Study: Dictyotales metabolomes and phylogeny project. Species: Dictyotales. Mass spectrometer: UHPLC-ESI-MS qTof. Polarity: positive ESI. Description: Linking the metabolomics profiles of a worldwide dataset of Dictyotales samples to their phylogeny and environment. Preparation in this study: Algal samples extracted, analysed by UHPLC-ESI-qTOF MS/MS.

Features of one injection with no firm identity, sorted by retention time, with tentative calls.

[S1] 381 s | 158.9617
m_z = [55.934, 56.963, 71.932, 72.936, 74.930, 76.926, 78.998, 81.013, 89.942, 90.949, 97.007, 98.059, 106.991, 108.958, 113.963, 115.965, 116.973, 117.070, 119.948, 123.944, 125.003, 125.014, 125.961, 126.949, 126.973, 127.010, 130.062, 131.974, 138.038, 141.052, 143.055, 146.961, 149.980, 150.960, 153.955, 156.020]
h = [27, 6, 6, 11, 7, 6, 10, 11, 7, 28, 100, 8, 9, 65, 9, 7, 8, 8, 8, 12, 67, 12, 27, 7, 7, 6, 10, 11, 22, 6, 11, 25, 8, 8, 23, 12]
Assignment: Reads as inorganic or metal-containing ion. (p = 0.80)

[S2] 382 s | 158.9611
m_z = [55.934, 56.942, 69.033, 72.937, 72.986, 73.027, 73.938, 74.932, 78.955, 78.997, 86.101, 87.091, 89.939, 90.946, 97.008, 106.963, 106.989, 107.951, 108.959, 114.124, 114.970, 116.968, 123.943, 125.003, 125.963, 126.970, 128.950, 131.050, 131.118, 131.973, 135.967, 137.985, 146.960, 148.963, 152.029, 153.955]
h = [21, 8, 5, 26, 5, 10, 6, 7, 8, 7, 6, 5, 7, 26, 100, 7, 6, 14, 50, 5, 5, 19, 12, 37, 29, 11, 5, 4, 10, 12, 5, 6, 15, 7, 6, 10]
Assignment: Reads as inorganic or metal-containing ion. (p = 0.80)

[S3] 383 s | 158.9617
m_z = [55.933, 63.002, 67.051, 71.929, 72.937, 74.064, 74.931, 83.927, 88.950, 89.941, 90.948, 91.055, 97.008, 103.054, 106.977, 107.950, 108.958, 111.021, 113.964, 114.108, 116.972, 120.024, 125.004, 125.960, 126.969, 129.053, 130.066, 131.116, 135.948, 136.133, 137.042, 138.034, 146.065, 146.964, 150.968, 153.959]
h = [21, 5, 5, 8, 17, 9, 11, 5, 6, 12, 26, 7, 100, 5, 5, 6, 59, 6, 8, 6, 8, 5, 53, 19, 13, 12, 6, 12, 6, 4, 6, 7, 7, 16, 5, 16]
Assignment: Reads as inorganic or metal-containing ion. (p = 0.80)

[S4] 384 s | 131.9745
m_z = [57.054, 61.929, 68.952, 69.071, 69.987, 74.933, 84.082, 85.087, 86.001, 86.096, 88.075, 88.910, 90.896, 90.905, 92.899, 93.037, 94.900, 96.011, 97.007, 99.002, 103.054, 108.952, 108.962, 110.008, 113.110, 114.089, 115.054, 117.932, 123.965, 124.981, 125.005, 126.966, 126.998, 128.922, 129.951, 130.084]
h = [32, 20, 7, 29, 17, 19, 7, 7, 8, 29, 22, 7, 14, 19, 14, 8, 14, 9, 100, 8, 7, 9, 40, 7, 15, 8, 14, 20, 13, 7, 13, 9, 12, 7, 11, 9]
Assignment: Not annotated.

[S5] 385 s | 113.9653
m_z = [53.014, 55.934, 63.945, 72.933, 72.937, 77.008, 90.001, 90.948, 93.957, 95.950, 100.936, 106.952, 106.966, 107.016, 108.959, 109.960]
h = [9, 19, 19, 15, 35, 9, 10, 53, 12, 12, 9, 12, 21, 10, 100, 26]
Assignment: Reads as inorganic or metal-containing ion. (p = 0.65)

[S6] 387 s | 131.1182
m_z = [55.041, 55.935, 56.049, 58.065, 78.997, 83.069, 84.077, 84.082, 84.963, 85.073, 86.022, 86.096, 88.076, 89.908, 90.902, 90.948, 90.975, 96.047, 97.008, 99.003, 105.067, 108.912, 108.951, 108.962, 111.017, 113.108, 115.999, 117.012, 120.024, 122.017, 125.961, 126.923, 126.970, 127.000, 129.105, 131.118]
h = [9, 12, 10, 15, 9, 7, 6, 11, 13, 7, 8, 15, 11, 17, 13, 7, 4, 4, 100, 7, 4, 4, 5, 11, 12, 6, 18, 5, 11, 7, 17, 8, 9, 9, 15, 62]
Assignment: Tentative composition C6H15N2O+. A better scan would help confirm this. Much of the strong signal is not assigned to this ion.

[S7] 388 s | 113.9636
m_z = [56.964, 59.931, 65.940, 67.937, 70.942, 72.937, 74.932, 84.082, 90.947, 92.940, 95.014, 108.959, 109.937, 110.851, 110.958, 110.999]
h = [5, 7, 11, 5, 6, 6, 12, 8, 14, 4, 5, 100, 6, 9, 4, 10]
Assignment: Reads as inorganic or metal-containing ion. (p = 0.65)

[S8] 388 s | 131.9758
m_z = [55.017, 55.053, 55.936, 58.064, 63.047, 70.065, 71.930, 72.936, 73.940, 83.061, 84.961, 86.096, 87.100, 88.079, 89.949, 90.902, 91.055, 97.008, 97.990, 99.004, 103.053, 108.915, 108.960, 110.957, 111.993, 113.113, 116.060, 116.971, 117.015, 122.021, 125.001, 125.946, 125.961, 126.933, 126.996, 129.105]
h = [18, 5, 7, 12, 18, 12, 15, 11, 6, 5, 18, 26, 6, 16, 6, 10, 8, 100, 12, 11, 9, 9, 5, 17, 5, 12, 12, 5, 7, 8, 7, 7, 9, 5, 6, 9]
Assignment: No annotation.

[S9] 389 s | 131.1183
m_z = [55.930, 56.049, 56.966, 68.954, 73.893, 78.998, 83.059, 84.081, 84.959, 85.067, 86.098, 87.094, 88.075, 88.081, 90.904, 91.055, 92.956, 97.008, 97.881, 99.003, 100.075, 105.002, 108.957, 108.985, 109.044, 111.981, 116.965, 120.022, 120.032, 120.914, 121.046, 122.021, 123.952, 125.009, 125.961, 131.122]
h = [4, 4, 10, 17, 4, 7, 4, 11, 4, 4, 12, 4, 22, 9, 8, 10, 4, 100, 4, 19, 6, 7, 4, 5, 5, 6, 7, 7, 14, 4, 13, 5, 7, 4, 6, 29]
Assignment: Tentative composition C6H15N2O+. A better scan would help confirm this. Much of the strong signal is not assigned to this ion.

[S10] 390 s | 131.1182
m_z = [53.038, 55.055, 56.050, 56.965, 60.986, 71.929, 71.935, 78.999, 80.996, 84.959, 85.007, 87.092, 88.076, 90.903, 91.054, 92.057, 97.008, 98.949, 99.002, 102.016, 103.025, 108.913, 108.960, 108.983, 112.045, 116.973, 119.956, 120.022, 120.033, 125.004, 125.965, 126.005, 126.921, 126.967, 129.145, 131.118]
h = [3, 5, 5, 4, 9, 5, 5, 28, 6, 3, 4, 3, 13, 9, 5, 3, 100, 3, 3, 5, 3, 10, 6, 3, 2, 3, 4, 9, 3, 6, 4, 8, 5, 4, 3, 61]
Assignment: Tentative composition C6H15N2O+. A better scan would help confirm this. Much of the strong signal is not assigned to this ion.

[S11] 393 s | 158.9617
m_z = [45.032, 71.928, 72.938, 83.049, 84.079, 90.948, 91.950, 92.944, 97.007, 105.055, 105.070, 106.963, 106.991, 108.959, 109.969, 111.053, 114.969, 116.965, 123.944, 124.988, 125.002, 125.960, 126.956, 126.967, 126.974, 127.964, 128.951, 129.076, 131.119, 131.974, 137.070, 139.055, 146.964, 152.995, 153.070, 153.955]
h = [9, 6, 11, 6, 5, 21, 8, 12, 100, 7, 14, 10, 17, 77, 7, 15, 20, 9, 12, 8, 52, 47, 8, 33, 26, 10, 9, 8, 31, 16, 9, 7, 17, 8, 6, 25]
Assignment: Reads as inorganic or metal-containing ion. (p = 0.80)

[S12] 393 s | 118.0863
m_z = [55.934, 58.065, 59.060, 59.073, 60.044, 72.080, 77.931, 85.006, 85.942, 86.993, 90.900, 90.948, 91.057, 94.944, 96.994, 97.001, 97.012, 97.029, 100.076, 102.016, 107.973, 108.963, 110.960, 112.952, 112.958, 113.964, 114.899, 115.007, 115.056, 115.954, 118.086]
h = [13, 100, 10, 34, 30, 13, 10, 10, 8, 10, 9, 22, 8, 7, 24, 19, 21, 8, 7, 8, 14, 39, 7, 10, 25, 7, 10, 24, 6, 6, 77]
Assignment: Composition C5H12NO2+; not identified further.

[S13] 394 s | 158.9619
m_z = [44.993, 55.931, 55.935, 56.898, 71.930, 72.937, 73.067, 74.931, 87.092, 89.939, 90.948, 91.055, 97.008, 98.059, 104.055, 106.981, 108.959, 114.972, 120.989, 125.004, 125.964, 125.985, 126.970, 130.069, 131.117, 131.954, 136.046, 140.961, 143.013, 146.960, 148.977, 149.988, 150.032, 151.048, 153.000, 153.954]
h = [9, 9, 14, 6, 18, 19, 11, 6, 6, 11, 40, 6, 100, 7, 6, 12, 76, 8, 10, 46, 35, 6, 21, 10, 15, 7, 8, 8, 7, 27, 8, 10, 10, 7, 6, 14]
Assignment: Reads as inorganic or metal-containing ion. (p = 0.80)

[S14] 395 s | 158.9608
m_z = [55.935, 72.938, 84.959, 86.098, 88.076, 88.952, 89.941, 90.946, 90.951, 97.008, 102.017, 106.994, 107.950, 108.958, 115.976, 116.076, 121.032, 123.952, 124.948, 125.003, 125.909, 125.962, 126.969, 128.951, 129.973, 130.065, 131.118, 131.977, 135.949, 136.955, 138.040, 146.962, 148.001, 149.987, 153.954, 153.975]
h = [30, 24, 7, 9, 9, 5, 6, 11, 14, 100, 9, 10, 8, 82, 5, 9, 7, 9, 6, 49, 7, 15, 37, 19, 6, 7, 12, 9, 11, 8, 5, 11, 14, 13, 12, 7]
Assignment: Reads as inorganic or metal-containing ion. (p = 0.80)

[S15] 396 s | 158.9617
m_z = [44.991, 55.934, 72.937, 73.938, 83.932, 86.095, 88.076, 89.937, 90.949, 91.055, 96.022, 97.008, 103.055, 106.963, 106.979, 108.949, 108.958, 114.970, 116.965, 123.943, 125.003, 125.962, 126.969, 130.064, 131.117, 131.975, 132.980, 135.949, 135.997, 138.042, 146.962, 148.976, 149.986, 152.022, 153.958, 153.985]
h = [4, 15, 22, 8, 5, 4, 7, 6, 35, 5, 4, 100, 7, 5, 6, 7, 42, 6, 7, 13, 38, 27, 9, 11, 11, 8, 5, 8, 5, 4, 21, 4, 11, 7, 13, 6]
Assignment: Reads as inorganic or metal-containing ion. (p = 0.80)

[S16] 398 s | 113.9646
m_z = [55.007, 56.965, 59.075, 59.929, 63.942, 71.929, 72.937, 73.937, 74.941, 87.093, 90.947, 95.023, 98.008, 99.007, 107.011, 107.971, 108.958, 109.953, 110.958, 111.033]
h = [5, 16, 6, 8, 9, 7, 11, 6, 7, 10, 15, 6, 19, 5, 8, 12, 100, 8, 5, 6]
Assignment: Reads as inorganic or metal-containing ion. (p = 0.65)
